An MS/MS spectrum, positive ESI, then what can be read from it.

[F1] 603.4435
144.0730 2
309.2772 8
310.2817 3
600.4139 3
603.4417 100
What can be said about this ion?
Ion formula probably C31H64NaO9+. This scan alone may not settle the call. Observed at 575 s.

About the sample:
Source given for the study: Homo sapiens
Mass spectrometer: maXis
Sample metadata: health: asthma; material: child mattress dust
Title: Mattress Dust
